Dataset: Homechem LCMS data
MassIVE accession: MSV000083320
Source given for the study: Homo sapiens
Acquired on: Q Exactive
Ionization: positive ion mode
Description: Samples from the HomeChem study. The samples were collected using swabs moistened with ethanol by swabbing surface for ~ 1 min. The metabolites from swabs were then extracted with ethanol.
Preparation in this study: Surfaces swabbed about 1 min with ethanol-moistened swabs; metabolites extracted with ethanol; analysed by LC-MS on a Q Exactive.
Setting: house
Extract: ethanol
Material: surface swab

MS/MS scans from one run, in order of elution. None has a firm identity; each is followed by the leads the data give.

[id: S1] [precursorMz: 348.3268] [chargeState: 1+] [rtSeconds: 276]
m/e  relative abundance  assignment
348.327  0.40  C23H42NO+ (precursor)
228.233  0.20  C14H30NO+
119.086  1.00  C9H11+
117.070  0.04  C9H9+
113.060  0.50
91.054  0.07  C7H7+
Call: Likely formula C23H42NO ([M]+, ion C23H42NO+). Likely class: Benzene and substituted derivatives. Confidence 0.89.
Candidates for C23H42NO [M]+, with the chance of each: CCc1ccc(C[N+](C)(C)CCCCCCCCCCCCO)cc1 (in silico) (0.16) | other (0.84)

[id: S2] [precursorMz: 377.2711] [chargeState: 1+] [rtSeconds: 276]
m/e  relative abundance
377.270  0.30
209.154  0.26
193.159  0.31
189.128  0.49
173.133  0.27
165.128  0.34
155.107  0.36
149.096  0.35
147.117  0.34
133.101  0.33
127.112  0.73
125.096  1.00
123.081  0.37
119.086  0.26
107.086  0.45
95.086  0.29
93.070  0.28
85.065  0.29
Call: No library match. Formula: undetermined. Fragments with one fitting formula: 173.133 C13H17+, 165.128 C11H17O+, 155.107 C9H15O2+, 149.096 C10H13O+, 147.117 C11H15+, 133.101 C10H13+, 127.112 C8H15O+, 125.096 C8H13O+, 123.081 C8H11O+, 119.086 C9H11+, 107.086 C8H11+, 95.086 C7H11+, 93.070 C7H9+, 85.065 C5H9O+.

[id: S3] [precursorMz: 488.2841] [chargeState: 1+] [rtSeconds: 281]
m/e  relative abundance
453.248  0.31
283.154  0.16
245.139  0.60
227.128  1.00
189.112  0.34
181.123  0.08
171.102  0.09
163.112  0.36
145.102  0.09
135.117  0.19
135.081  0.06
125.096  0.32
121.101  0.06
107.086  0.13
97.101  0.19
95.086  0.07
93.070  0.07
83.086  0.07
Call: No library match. Ranked ion formulas (unconfirmed): C22H43NNaO9+, score 0.08. Fragments with one fitting formula: 171.102 C9H15O3+, 163.112 C11H15O+, 145.102 C11H13+, 135.117 C10H15+, 135.081 C9H11O+, 125.096 C8H13O+, 121.101 C9H13+, 107.086 C8H11+, 97.101 C7H13+, 95.086 C7H11+, 93.070 C7H9+, 83.086 C6H11+.

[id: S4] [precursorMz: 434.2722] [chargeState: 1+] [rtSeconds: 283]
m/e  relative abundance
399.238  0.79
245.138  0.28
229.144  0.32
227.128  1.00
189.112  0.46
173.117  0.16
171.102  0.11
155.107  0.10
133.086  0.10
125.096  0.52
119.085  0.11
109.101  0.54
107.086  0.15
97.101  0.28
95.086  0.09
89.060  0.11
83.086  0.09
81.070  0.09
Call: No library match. Formula: undetermined. Fragments with one fitting formula: 173.117 C9H17O3+, 171.102 C9H15O3+, 155.107 C9H15O2+, 133.086 C6H13O3+, 125.096 C8H13O+, 119.085 C9H11+, 109.101 C8H13+, 107.086 C8H11+, 97.101 C7H13+, 95.086 C7H11+, 89.060 C4H9O2+, 83.086 C6H11+, 81.070 C6H9+.

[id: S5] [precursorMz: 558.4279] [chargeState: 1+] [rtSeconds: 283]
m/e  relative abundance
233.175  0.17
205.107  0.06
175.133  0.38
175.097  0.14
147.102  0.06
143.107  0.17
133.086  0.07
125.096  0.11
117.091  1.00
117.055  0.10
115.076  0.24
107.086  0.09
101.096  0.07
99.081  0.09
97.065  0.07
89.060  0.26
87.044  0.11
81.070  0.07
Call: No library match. Ranked ion formulas (unconfirmed): C33H56N3O4+, score 0.43. Fragments with one fitting formula: 147.102 C7H15O3+, 143.107 C8H15O2+, 133.086 C6H13O3+, 125.096 C8H13O+, 117.091 C6H13O2+, 117.055 C5H9O3+, 115.076 C6H11O2+, 107.086 C8H11+, 101.096 C6H13O+, 99.081 C6H11O+, 97.065 C6H9O+, 89.060 C4H9O2+, 87.044 C4H7O2+, 81.070 C6H9+. Commonly read as 89.060 (polyethylene glycol unit), though other structures fit.

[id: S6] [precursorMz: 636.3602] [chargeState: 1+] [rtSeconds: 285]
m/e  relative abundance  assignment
601.322  0.19  C30H49O12+
431.226  0.18
415.233  0.20  C21H35O8+
413.216  0.27  C21H33O8+
245.138  0.25  C12H21O5+
227.128  1.00  C12H19O4+
189.113  0.59  C9H17O4+
171.102  0.19  C9H15O3+
153.091  0.17  C9H13O2+
151.075  0.24  C9H11O2+
125.096  0.89  C8H13O+
123.081  0.30  C8H11O+
107.086  0.24  C8H11+
97.101  0.61  C7H13+
95.086  0.21  C7H11+
89.060  0.19  C4H9O2+
83.086  0.28  C6H11+
81.070  0.17  C6H9+
Call: Ion formula probably C30H54NO13+.

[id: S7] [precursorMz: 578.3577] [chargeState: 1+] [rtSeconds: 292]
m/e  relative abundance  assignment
543.318  0.23
200.237  0.20  C13H30N+
195.078  0.63
151.052  0.23
125.096  0.24  C8H13O+
109.065  0.18  C7H9O+
107.086  0.14  C8H11+
107.026  1.00
105.070  0.11  C8H9+
101.060  0.46  C5H9O2+
99.044  0.17  C5H7O2+
97.101  0.12  C7H13+
95.086  0.19  C7H11+
95.049  0.12  C6H7O+
87.044  0.13  C4H7O2+
85.065  0.14  C5H9O+
83.049  0.83  C5H7O+
81.070  0.18  C6H9+
Call: Ion formula probably C25H56NO11S+. Likely class: Organic sulfuric acids and derivatives. This scan alone may not settle the call. Confidence 0.89.

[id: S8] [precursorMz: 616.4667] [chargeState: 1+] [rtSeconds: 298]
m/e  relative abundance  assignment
413.217  0.06
411.202  0.05
233.175  0.17  C12H25O4+
227.128  0.09  C12H19O4+
175.133  0.44  C9H19O3+
175.097  0.14  C8H15O4+
143.107  0.05  C8H15O2+
125.096  0.07  C8H13O+
123.081  0.13  C8H11O+
117.091  1.00  C6H13O2+
117.055  0.06  C5H9O3+
115.076  0.19  C6H11O2+
101.096  0.05  C6H13O+
99.081  0.07  C6H11O+
95.086  0.06  C7H11+
89.060  0.06  C4H9O2+
87.044  0.05  C4H7O2+
81.070  0.07  C6H9+
Call: [M+NH4]+ of C30H62O11; best candidate, uncertain: PPG (10), CC(O)COC(C)COC(C)COC(C)COC(C)COC(C)COC(C)COC(C)COC(C)COC(C)CO. Confidence 0.68.
Candidates for C30H62O11 [M+NH4]+, with the chance of each: PPG (10), CC(O)COC(C)COC(C)COC(C)COC(C)COC(C)COC(C)COC(C)COC(C)COC(C)CO (0.68) | CC(O)COC(C)COC(C)COC(C)COC(C)COCC(C)OCC(C)OCC(C)OCC(C)OCC(C)O (0.07) | other (0.25)

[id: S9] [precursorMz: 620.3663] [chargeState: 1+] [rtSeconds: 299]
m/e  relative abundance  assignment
585.327  0.28  C30H49O11+
567.317  0.28  C30H47O10+
415.232  0.38  C21H35O8+
397.223  0.26  C21H33O7+
245.138  0.21  C12H21O5+
227.128  0.78  C12H19O4+
213.112  0.32  C11H17O4+
189.112  0.77  C9H17O4+
175.097  0.23  C8H15O4+
171.102  0.19  C9H15O3+
153.091  0.20  C9H13O2+
125.096  1.00  C8H13O+
111.081  0.23  C7H11O+
107.086  0.32  C8H11+
97.101  0.58  C7H13+
95.086  0.20  C7H11+
83.086  0.38  C6H11+
81.070  0.18  C6H9+
Call: Ion formula probably C30H54NO12+.

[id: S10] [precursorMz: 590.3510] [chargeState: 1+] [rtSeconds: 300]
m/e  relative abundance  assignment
555.317  0.62  C29H47O10+
413.218  0.51  C21H33O8+
385.223  0.29  C20H33O7+
369.228  0.54  C20H33O6+
245.139  0.25  C12H21O5+
243.123  0.20  C12H19O5+
227.128  1.00  C12H19O4+
189.113  0.82  C9H17O4+
187.097  0.26  C9H15O4+
151.076  0.25  C9H11O2+
141.091  0.25  C8H13O2+
125.096  0.84  C8H13O+
123.081  0.90  C8H11O+
107.086  0.20  C8H11+
97.101  0.54  C7H13+
95.086  0.35  C7H11+
81.070  0.34  C6H9+
79.055  0.21  C6H7+
Call: Ion formula probably C29H52NO11+. Confidence 0.67.

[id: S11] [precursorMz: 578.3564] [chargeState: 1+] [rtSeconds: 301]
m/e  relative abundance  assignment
578.356  1.00  C28H52NO11+ (precursor)
543.321  0.12
230.248  0.39  C14H32NO+
125.096  0.22  C8H13O+
111.081  0.11  C7H11O+
109.102  0.11  C8H13+
107.086  0.12  C8H11+
101.060  0.24  C5H9O2+
97.101  0.19  C7H13+
95.086  0.15  C7H11+
95.049  0.12  C6H7O+
93.070  0.12  C7H9+
89.060  0.15  C4H9O2+
85.065  0.13  C5H9O+
83.086  0.12  C6H11+
83.049  0.48  C5H7O+
81.070  0.16  C6H9+
79.055  0.11  C6H7+
Call: Ion formula probably C28H52NO11+. Confidence 0.64.

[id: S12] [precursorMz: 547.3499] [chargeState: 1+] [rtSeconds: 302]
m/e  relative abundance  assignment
529.339  0.15  C28H49O9+
511.326  0.10  C28H47O8+
387.238  0.43  C20H35O7+
369.228  0.22  C20H33O6+
359.243  0.19  C19H35O6+
245.139  0.17  C12H21O5+
227.128  0.20  C12H19O4+
217.144  0.17  C11H21O4+
189.113  0.59  C9H17O4+
171.102  0.09  C9H15O3+
153.091  0.13  C9H13O2+
143.107  0.16  C8H15O2+
125.096  1.00  C8H13O+
107.086  0.26  C8H11+
97.101  0.71  C7H13+
83.086  0.24  C6H11+
81.070  0.13  C6H9+
79.055  0.19  C6H7+
Call: Likely formula C28H50O10 ([M+H]+, ion C28H51O10+). Confidence 0.83.

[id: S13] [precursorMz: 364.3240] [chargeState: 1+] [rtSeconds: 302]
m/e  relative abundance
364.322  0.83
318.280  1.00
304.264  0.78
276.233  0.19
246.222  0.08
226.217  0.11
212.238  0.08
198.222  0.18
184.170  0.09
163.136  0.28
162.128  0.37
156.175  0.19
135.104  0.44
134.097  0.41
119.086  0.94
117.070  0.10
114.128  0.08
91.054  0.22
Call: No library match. Formula: undetermined. Fragments with one fitting formula: 162.128 C11H16N+, 156.175 C10H22N+, 134.097 C9H12N+, 119.086 C9H11+, 117.070 C9H9+, 114.128 C7H16N+, 91.054 C7H7+. Commonly read as 91.054 (benzyl or tropylium), though other structures fit.

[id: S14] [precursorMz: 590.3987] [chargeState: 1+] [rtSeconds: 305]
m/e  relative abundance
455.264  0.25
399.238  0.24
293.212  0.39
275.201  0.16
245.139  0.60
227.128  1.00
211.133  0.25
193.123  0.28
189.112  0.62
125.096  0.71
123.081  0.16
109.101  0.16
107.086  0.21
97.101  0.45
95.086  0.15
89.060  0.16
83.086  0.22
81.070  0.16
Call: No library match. Formula: undetermined. Fragments with one fitting formula: 125.096 C8H13O+, 123.081 C8H11O+, 109.101 C8H13+, 107.086 C8H11+, 97.101 C7H13+, 95.086 C7H11+, 89.060 C4H9O2+, 83.086 C6H11+, 81.070 C6H9+. Commonly read as 89.060 (polyethylene glycol unit), though other structures fit.

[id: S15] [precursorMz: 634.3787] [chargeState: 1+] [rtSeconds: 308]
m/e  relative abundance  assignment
599.343  0.26  C31H51O11+
581.332  0.30  C31H49O10+
429.249  0.48  C22H37O8+
415.233  0.20  C21H35O8+
411.238  0.37  C22H35O7+
245.138  0.16  C12H21O5+
227.128  0.96  C12H19O4+
189.112  0.92  C9H17O4+
171.102  0.21  C9H15O3+
153.091  0.19  C9H13O2+
149.096  0.13  C10H13O+
139.112  0.18  C9H15O+
125.096  1.00  C8H13O+
107.086  0.26  C8H11+
97.101  0.65  C7H13+
93.070  0.13  C7H9+
83.086  0.17  C6H11+
79.054  0.12  C6H7+
Call: Likely formula C31H52O12 ([M+NH4]+, ion C31H56NO12+). Confidence 0.83.

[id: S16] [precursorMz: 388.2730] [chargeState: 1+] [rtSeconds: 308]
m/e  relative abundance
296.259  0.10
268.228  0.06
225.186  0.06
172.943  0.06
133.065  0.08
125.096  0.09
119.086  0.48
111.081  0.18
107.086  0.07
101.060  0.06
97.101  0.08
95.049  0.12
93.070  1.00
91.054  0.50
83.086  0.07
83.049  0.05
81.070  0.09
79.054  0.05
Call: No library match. Formula: undetermined. Fragments with one fitting formula: 125.096 C8H13O+, 119.086 C9H11+, 111.081 C7H11O+, 107.086 C8H11+, 101.060 C5H9O2+, 97.101 C7H13+, 95.049 C6H7O+, 93.070 C7H9+, 91.054 C7H7+, 83.086 C6H11+, 83.049 C5H7O+, 81.070 C6H9+, 79.054 C6H7+. Commonly read as 91.054 (benzyl or tropylium), though other structures fit.

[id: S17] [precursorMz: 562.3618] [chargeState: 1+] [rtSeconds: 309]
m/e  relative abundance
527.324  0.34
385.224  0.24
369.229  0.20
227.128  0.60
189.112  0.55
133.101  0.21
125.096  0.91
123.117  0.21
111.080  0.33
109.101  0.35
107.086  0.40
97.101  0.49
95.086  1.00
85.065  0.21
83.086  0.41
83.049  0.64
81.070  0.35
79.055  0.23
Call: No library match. Ranked ion formulas (unconfirmed): C27H53N3O7P+, score 0.11. Mass differences fit H2O + NH3 to 527.324. Fragments with one fitting formula: 133.101 C10H13+, 125.096 C8H13O+, 123.117 C9H15+, 111.080 C7H11O+, 109.101 C8H13+, 107.086 C8H11+, 97.101 C7H13+, 95.086 C7H11+, 85.065 C5H9O+, 83.086 C6H11+, 83.049 C5H7O+, 81.070 C6H9+, 79.055 C6H7+.

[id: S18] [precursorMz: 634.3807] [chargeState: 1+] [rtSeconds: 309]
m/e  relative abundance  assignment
599.343  0.31  C31H51O11+
581.333  0.31  C31H49O10+
429.249  0.54  C22H37O8+
415.233  0.21  C21H35O8+
411.238  0.41  C22H35O7+
245.138  0.17  C12H21O5+
227.128  1.00  C12H19O4+
189.112  0.90  C9H17O4+
171.102  0.26  C9H15O3+
153.091  0.20  C9H13O2+
149.096  0.13  C10H13O+
139.112  0.19  C9H15O+
125.096  1.00  C8H13O+
107.086  0.24  C8H11+
97.101  0.64  C7H13+
93.070  0.12  C7H9+
83.086  0.17  C6H11+
79.054  0.12  C6H7+
Call: Likely formula C31H52O12 ([M+NH4]+, ion C31H56NO12+). Confidence 0.83.

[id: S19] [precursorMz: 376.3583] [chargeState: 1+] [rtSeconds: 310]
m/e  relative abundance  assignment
376.359  0.40  C25H46NO+ (precursor)
284.259  0.03
256.264  0.19  C16H34NO+
119.086  1.00  C9H11+
117.070  0.04
91.054  0.09  C7H7+
Call: Likely formula C25H46NO ([M]+, ion C25H46NO+). Likely class: Benzene and substituted derivatives. Confidence 0.76.
Candidates for C25H46NO [M]+, with the chance of each: CCc1ccc(C[N+](C)(C)CCCCCCCCCCCCCCO)cc1 (in silico) (0.15) | other (0.85)

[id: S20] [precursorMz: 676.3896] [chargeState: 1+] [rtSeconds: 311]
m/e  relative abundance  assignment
641.354  0.11  C33H53O12+
623.343  0.15  C33H51O11+
471.259  0.31  C24H39O9+
453.249  0.15  C24H37O8+
415.233  0.19  C21H35O8+
397.222  0.14  C21H33O7+
245.139  0.26  C12H21O5+
227.128  1.00  C12H19O4+
189.112  0.31  C9H17O4+
163.112  0.14  C11H15O+
153.091  0.11  C9H13O2+
139.112  0.08  C9H15O+
135.117  0.07  C10H15+
125.096  0.37  C8H13O+
121.101  0.15  C9H13+
107.086  0.10  C8H11+
97.101  0.24  C7H13+
83.086  0.07  C6H11+
Call: Ion formula probably C33H58NO13+. This ion alone may not settle the call. Confidence 0.59.

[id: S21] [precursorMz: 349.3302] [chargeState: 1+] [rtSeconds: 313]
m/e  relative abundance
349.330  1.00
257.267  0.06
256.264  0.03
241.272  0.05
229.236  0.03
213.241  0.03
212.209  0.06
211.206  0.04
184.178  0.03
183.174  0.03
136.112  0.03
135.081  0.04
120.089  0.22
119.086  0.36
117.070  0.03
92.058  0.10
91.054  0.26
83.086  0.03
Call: Likely formula C23H42NO ([M]+, ion C23H42NO+). Likely class: Benzene and substituted derivatives. What was isolated is the M+1 isotope of that ion. Confidence 0.84.

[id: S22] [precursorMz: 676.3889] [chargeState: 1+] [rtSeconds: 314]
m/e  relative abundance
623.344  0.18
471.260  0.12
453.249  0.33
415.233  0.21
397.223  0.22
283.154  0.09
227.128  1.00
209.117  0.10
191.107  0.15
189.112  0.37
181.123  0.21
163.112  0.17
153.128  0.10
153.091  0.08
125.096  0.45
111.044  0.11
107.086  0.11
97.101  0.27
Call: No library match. Ranked ion formulas (unconfirmed): C33H58NO13+, score 0.16. Fragments with one fitting formula: 163.112 C11H15O+, 153.128 C10H17O+, 153.091 C9H13O2+, 125.096 C8H13O+, 111.044 C6H7O2+, 107.086 C8H11+, 97.101 C7H13+.

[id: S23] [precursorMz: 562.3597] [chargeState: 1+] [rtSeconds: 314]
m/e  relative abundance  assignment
527.323  0.56  C28H47O9+
387.239  0.22  C20H35O7+
385.223  0.62  C20H33O7+
369.227  0.41  C20H33O6+
357.228  0.22  C19H33O6+
355.212  0.18  C19H31O6+
245.138  0.16  C12H21O5+
227.128  0.71  C12H19O4+
189.112  0.80  C9H17O4+
153.091  0.16  C9H13O2+
125.096  1.00  C8H13O+
109.101  0.29  C8H13+
107.086  0.27  C8H11+
97.101  0.68  C7H13+
95.086  0.94  C7H11+
83.086  0.37  C6H11+
81.070  0.19  C6H9+
79.055  0.18  C6H7+
Call: Ion formula probably C28H52NO10+.

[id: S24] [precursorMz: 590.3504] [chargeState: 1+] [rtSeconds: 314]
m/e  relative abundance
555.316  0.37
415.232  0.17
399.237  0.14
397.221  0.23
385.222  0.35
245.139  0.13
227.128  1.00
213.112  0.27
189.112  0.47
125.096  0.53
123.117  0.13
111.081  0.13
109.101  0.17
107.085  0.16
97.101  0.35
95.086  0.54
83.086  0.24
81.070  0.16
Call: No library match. Formula: undetermined. Fragments with one fitting formula: 125.096 C8H13O+, 123.117 C9H15+, 111.081 C7H11O+, 109.101 C8H13+, 107.085 C8H11+, 97.101 C7H13+, 95.086 C7H11+, 83.086 C6H11+, 81.070 C6H9+.

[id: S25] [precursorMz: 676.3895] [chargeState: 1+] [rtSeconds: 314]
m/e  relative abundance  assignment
623.343  0.24  C33H51O11+
605.333  0.09  C33H49O10+
471.259  0.16  C24H39O9+
453.249  0.41  C24H37O8+
415.233  0.25  C21H35O8+
397.223  0.24  C21H33O7+
283.154  0.09  C15H23O5+
227.128  1.00  C12H19O4+
191.107  0.15  C12H15O2+
189.112  0.34  C9H17O4+
181.122  0.17  C11H17O2+
171.102  0.07  C9H15O3+
163.112  0.14  C11H15O+
153.128  0.10  C10H17O+
125.096  0.37  C8H13O+
111.044  0.10  C6H7O2+
107.086  0.08  C8H11+
97.101  0.24  C7H13+
Call: Ion formula probably C33H58NO13+. This ion alone may not settle the call. Confidence 0.59.
